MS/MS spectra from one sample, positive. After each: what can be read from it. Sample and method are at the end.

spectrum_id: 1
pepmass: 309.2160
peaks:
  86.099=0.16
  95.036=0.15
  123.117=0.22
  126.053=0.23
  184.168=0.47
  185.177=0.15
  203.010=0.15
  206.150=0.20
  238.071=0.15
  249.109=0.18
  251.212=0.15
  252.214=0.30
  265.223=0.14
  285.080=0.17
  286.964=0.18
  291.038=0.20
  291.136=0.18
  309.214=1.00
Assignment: Composition C15H30N2NaO3+; not identified further. Another ion of the same compound would help confirm this. tR 199 s.

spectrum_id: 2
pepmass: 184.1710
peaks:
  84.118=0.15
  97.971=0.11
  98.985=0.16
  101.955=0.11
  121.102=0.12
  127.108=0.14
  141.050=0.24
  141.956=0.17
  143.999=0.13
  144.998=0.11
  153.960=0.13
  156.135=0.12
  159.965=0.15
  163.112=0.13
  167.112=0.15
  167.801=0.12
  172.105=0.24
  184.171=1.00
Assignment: Best ion formula, uncertain: C11H22NO+. This spectrum alone may not be enough to confirm it. Much of the strong signal is not assigned to this ion. tR 199 s.

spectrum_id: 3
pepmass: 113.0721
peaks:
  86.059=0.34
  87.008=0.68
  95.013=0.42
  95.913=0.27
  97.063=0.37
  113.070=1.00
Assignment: Best ion formula, uncertain: C5H9N2O+. tR 216 s.

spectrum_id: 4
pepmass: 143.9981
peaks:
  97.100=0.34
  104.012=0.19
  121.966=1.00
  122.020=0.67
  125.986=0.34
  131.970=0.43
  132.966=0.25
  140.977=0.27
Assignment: Neutral losses: H2O to 125.986. tR 223 s.

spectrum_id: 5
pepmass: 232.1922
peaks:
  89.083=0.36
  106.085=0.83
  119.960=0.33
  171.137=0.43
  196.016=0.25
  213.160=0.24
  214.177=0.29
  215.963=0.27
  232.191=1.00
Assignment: Tentatively N,N-bis(2-hydroxyethyl)octanamide, CCCCCCCC(=O)N(CCO)CCO (C12H25NO3, [M+H]+). (p = 0.63). tR 225 s.
Chance of each structure for C12H25NO3 [M+H]+: N,N-bis(2-hydroxyethyl)octanamide, CCCCCCCC(=O)N(CCO)CCO, p=63%; none of these, p=37%

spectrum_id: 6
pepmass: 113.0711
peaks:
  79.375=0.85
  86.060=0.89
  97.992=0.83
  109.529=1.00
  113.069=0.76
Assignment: Best ion formula, uncertain: C5H9N2O+. This scan alone may not settle the call. Much of the strong signal is not assigned to this ion. tR 241 s.

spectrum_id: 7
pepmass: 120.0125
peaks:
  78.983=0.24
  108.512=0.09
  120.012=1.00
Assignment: Reads as inorganic or metal-containing ion. This scan alone may not settle the call. (p = 0.51). tR 242 s.

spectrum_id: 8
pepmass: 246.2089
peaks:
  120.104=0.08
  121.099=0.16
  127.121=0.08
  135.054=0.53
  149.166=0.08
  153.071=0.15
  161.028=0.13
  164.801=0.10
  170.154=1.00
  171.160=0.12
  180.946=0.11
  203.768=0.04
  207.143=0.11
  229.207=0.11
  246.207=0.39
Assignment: Best ion formula, uncertain: C13H28NO3+. Much of the strong signal is not assigned to this ion. tR 247 s.

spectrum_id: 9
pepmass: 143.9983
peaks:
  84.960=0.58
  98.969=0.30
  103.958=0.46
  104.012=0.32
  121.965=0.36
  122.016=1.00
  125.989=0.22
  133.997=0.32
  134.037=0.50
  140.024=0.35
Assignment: Reads as inorganic or metal-containing ion. This scan alone may not settle the call. (p = 0.72). tR 248 s.

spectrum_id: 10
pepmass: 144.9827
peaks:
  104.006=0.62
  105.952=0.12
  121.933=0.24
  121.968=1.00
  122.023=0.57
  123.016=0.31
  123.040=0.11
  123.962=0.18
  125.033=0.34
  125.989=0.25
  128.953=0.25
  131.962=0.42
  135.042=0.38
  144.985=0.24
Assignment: Best ion formula, uncertain: C2H7ClO3P+. Much of the strong signal is not assigned to this ion. tR 265 s.

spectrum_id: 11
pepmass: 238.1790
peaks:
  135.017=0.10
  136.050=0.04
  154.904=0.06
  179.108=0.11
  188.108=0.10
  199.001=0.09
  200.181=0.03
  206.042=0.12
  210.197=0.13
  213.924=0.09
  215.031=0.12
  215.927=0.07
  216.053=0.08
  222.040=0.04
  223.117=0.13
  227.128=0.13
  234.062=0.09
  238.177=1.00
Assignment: Composition C12H25NNaO2+; not identified further. Another ion of the same compound would help confirm this. tR 279 s.

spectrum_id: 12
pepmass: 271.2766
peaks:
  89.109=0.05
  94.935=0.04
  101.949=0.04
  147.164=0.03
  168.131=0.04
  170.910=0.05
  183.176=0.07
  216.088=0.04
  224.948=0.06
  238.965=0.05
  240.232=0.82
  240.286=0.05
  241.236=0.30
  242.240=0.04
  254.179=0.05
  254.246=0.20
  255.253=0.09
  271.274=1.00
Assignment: Tentatively putrescine-C12:0, CCCCCCCCCCCC(=O)NCCCCN or a related isomer (C16H34N2O, [M+H]+). This scan alone may not settle the call. (p = 0.69). tR 283 s.

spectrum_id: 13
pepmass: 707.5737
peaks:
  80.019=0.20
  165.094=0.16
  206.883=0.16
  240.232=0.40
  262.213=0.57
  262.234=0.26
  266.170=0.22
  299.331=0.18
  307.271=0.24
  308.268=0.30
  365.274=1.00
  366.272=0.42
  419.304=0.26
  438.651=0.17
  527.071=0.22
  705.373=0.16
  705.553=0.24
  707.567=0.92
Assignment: Best ion formula, uncertain: C38H76N4NaO6+. Another ion of the same compound would help confirm this. tR 284 s.

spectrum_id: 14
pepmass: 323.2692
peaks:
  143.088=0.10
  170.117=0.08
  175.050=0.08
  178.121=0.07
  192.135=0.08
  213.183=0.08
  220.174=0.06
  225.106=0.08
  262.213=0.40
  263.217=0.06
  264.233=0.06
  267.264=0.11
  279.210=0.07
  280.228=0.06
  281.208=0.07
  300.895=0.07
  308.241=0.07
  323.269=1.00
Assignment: Best ion formula, uncertain: C17H36N2NaO2+. Another ion of the same compound would help confirm this. tR 290 s.

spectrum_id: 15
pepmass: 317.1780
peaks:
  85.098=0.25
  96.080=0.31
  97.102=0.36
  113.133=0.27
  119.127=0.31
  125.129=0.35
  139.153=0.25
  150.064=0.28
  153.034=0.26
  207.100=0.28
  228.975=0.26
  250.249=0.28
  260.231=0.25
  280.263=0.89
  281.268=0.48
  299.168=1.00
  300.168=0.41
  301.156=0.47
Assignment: No confident match or formula. tR 296 s.

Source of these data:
Organism or sample type: Homo sapiens
Mass spectrometer: maXis
Study design: Skin molecules were sampled by swabbing the hands of volunteers and their mobile phones to test whether traces of a person can be detected on objects. Runs cover several hand samples per volunteer plus one phone sample.
Run details: extract: ethanol-water (1:1); clinical group: healthy; material: hand skin swab; method: C18 reverse phase, ESI positive, maXis
Dataset: Trace detection of skin molecules on objects Volunteers 1-11 MS/MS Data
Repository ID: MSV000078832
